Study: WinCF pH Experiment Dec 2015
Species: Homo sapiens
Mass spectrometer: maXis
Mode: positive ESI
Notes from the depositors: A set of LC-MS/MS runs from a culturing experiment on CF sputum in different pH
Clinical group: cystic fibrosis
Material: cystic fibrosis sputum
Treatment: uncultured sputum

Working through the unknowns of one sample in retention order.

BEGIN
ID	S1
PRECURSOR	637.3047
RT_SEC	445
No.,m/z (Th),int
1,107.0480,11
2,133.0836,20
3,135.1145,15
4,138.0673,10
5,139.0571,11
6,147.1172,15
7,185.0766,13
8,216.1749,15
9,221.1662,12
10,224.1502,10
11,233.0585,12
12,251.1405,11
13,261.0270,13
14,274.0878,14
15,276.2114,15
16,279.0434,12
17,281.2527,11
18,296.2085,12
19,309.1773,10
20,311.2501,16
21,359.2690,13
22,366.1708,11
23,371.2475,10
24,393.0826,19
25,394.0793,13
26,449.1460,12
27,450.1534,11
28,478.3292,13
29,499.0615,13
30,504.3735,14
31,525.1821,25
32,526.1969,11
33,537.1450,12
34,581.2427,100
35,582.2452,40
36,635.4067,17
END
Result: Neutral losses: C4H8 to 581.2427. Fragments with one fitting formula: 147.1172 C11H15+.

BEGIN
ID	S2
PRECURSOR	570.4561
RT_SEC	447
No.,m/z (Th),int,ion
1,87.0440,6,C4H7O2+
2,89.0595,7,C4H9O2+
3,109.1020,5,
4,110.0738,7,
5,133.0860,100,C6H13O3+
6,134.0882,5,
7,140.9033,7,
8,167.1282,9,
9,175.1004,7,
10,177.0840,6,
11,177.1097,32,
12,178.1150,8,
13,179.1215,8,
14,209.1135,8,
15,215.1354,6,
16,221.1383,10,C10H21O5+
17,227.1512,6,
18,229.1178,9,
19,235.1174,7,C10H19O6+
20,239.1516,8,
21,268.1535,6,C14H22NO4+
22,270.3170,8,
23,283.1726,11,C12H27O7+
24,284.2888,7,
25,286.3125,6,
26,287.3090,6,
27,290.8714,9,
28,301.1314,7,
29,302.1671,8,
30,313.2698,7,
31,371.2216,19,
32,372.2414,8,
33,466.7954,6,
34,479.3386,6,
35,542.4191,6,
36,567.3812,6,
END
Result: Best ion formula, uncertain: C29H64NO9+.
Candidates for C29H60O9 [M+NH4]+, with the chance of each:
  CCCCCCCCCCCCCOCCOCCOCCOCCOCCOCCOCCOCCO 0.18
  CC(C)CCCCCCCCCCOCCOCCOCCOCCOCCOCCOCCOCCO 0.06
  none of these 0.76

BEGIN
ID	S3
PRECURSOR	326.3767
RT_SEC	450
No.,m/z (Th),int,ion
1,184.2024,4,
2,186.2203,56,C12H28N+
3,187.2237,9,
4,326.3773,100,C22H48N+ precursor
END
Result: [M]+ of C22H48N; a weak lead is Didecyl-dimethylammonium, CCCCCCCCCC[N+](C)(C)CCCCCCCCCC or something close to it.
Candidates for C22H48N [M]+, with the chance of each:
  Didecyl-dimethylammonium, CCCCCCCCCC[N+](C)(C)CCCCCCCCCC 0.59
  none of these 0.41

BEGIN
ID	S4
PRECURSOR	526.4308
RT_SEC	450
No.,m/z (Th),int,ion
1,104.1091,5,
2,113.1335,5,
3,127.1461,5,
4,133.0854,100,
5,135.1169,6,C10H15+
6,151.0931,5,
7,175.0968,6,C8H15O4+
8,177.1115,34,
9,184.0707,9,
10,198.9743,6,
11,221.1344,4,
12,222.1340,4,C9H20NO5+
13,239.2352,5,C16H31O+
14,258.2767,5,C16H36NO+
15,265.1574,4,
16,284.1807,4,
17,319.1876,4,
18,327.2008,24,C14H31O8+
19,328.2016,9,
20,330.2345,5,
21,359.2351,5,
22,370.2486,5,
23,404.1986,4,
24,429.7611,5,
25,464.2865,5,
26,475.2127,4,
27,478.3255,6,
28,492.3209,6,
29,504.3423,4,
END
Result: Ion C27H60NO8+, likely [M+NH4]+ of C27H56O8; structure open. This scan alone may not settle the call.
Candidates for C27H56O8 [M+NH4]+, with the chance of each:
  CCCCCCCCCCCCCOCCOCCOCCOCCOCCOCCOCCO 0.14
  CCCCCCCCCCCC(C)OCCOCCOCCOCCOCCOCCOCCO (in silico) 0.08
  none of these 0.78

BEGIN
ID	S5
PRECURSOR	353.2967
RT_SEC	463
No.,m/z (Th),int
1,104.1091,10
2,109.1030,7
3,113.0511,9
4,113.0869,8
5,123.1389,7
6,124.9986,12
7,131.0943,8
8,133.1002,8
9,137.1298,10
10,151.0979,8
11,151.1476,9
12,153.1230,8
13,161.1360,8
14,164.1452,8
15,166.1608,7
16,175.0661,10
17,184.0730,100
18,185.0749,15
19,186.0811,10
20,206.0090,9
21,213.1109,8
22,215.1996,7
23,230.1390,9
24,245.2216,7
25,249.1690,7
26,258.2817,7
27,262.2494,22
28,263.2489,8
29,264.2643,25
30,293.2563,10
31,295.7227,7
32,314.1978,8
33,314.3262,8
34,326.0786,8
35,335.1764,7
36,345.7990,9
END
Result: Fragments with one fitting formula: 151.1476 C11H19+, 133.1002 C10H13+.

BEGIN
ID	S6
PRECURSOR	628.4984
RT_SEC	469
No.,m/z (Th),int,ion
1,89.0604,8,C4H9O2+
2,95.0850,9,C7H11+
3,105.0726,12,
4,112.1167,8,
5,124.1227,8,
6,127.0319,10,
7,131.0832,7,
8,133.0860,100,C6H13O3+
9,134.0871,9,
10,135.0916,8,
11,137.0975,13,
12,167.0514,9,
13,175.0953,8,C8H15O4+
14,177.1132,40,C11H15NO+•
15,179.1324,9,
16,202.1105,10,
17,221.1376,11,C10H21O5+
18,265.1570,19,C19H21O+
19,266.2172,11,
20,283.1787,9,
21,285.2812,10,
22,313.2737,8,C19H37O3+
23,322.2102,9,
24,327.2000,10,C14H31O8+
25,336.3498,8,
26,341.3049,8,C21H41O3+
27,342.3224,8,
28,343.1799,9,
29,350.8266,9,
30,371.2292,9,
31,385.2780,8,
32,415.2521,43,C18H39O10+
33,416.2673,8,
34,446.3239,11,
35,545.3777,8,
36,618.5607,8,
END
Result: Best ion formula, uncertain: C32H70NO10+.

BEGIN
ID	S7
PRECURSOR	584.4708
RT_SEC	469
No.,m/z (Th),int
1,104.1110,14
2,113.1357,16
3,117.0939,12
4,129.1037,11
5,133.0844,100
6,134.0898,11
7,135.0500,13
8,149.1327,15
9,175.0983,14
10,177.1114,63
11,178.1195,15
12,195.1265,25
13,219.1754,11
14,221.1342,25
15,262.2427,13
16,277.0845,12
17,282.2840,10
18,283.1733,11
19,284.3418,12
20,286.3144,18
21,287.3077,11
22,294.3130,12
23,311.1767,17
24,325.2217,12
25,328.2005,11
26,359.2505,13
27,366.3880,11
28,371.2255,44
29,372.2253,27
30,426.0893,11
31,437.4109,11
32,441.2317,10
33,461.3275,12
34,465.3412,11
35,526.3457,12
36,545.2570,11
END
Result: [M+NH4]+ of C30H62O9; a weak lead is CCCCCCCCCCCCCCOCCOCCOCCOCCOCCOCCOCCOCCO or something close to it.

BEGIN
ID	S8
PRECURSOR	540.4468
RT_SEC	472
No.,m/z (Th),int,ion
1,89.0603,6,
2,113.1356,6,
3,131.0715,4,
4,133.0852,100,
5,134.0884,6,
6,135.1099,6,
7,153.1231,4,
8,161.1159,6,C8H17O3+
9,173.0259,6,
10,177.1117,30,
11,188.9831,4,
12,191.1179,4,
13,195.1227,5,C8H19O5+
14,222.0154,5,
15,228.2341,4,
16,239.1485,4,C10H23O6+
17,240.2601,6,
18,247.0930,6,
19,264.2685,7,C18H34N+
20,283.1738,11,C12H27O7+
21,285.2204,8,C20H29O+
22,286.2689,5,
23,286.3125,11,
24,309.1828,4,
25,327.2000,11,C14H31O8+
26,331.2901,4,
27,338.2004,4,
28,339.2285,6,
29,367.2481,5,
30,377.2158,4,
31,442.8278,5,
32,479.9784,4,
33,499.0481,5,
34,513.4410,5,
35,538.3481,5,
36,538.5938,5,
END
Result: Best ion formula, uncertain: C28H62NO8+. This scan alone may not settle the call.
Candidates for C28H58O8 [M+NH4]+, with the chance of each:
  CCCCCCCCCCCCCCOCCOCCOCCOCCOCCOCCOCCO 0.24
  CCCCCCCCCCCCOCCOCCOCCOCCOCCOCCOCCOCC 0.04
  CCCCCCCCCCOCCOCCOCCOCCOCCOCCOCCOCCCC 0.03
  CCCCCCCCOCCOCCOCCOCCOCCOCCOCCOCCCCCC 0.03
  none of these 0.66

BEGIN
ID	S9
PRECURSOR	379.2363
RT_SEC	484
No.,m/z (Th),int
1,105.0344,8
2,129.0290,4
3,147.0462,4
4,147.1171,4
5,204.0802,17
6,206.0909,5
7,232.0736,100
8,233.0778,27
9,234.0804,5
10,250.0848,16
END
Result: Best ion formula, uncertain: C24H31N2O2+. This scan alone may not settle the call. Much of the strong signal is not assigned to this ion.

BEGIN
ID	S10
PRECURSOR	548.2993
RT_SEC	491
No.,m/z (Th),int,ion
1,91.0543,5,C7H7+
2,104.0644,5,
3,117.0694,4,C9H9+
4,119.0860,100,C9H11+
5,120.0908,6,
6,129.0589,5,
7,133.0660,10,
8,133.1027,5,
9,134.0654,4,
10,135.0794,18,C9H11O+
11,157.0469,4,
12,159.1189,4,
13,171.1252,4,
14,184.0802,5,
15,187.1052,4,
16,189.0981,4,
17,235.1436,9,C13H19N2O2+
18,243.1054,5,
19,251.1471,5,
20,263.1287,12,C16H15N4+
21,264.1246,8,
22,275.1753,4,C16H23N2O2+
23,298.9351,4,
24,306.2068,5,
25,307.1154,4,
26,321.3117,6,
27,363.1950,4,
28,379.4164,4,
29,435.1813,4,C27H23N4O2+
30,531.2706,6,C34H35N4O2+
31,546.3996,4,
END
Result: Best ion formula, uncertain: C34H38N5O2+.

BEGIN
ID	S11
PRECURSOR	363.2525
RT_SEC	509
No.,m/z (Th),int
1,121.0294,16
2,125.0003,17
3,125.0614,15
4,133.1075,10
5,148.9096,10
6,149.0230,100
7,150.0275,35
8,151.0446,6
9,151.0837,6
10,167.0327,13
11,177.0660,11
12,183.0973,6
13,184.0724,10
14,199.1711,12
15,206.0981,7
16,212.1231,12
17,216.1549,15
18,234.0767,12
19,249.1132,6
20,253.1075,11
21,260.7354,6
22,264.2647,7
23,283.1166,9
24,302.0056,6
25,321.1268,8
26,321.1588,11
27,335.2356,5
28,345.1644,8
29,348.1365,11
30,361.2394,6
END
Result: Ion C22H35O4+, likely [M+H]+ of C22H34O4; structure open.

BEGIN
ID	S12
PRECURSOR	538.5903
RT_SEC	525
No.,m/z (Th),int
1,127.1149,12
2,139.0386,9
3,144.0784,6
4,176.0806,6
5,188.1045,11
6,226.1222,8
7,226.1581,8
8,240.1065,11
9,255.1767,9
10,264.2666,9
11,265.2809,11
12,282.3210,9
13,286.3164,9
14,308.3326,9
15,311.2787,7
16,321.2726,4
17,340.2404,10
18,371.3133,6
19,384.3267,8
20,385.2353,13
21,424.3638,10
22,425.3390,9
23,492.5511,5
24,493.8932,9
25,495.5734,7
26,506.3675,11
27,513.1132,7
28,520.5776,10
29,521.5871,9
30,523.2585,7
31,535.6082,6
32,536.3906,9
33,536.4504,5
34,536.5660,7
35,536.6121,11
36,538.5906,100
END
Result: Best ion formula, uncertain: C36H76NO+. This scan alone may not settle the call.

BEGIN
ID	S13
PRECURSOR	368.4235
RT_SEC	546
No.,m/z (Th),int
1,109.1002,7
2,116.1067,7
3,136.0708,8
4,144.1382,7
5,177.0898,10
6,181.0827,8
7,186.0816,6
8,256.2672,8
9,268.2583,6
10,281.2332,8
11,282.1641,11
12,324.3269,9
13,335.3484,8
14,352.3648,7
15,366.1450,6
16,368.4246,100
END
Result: Best ion formula, uncertain: C25H54N+. This scan alone may not settle the call.

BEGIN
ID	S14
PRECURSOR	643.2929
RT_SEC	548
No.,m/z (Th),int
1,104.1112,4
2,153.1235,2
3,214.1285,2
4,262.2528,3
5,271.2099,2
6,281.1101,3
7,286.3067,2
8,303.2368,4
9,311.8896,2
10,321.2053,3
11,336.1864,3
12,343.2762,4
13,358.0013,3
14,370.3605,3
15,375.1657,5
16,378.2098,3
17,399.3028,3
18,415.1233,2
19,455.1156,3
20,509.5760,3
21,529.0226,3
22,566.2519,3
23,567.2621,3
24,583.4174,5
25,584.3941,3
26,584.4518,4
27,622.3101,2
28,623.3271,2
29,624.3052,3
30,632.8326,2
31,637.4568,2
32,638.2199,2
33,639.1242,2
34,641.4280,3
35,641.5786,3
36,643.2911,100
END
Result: Best ion formula, uncertain: C33H50NaO7P2+. Another ion of the same compound would help confirm this.

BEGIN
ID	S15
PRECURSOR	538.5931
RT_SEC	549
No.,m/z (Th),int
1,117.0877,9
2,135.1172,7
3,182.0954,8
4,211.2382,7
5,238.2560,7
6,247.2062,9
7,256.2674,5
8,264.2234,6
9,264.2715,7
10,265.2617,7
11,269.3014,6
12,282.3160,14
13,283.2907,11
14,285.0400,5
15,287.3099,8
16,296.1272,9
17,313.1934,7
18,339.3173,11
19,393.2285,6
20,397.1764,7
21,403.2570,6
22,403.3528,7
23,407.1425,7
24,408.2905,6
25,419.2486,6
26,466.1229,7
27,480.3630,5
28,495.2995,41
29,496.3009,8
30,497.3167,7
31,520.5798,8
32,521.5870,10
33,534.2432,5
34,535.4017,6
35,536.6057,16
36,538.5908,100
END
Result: Best ion formula, uncertain: C36H76NO+. This scan alone may not settle the call.

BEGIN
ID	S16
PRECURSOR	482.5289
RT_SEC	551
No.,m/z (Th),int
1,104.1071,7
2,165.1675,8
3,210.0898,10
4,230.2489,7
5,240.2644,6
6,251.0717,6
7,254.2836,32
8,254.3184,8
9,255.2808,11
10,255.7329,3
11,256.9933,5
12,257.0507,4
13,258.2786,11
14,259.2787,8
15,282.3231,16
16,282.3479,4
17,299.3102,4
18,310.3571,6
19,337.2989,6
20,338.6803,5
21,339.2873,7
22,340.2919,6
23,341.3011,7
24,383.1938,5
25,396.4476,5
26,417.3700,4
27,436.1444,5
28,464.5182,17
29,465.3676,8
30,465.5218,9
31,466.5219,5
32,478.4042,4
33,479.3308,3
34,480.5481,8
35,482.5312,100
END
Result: Neutral losses: H2O to 464.5182. Fragments with one fitting formula: 104.1071 C5H14NO+. Commonly read as 104.1071 (choline), though other structures fit.
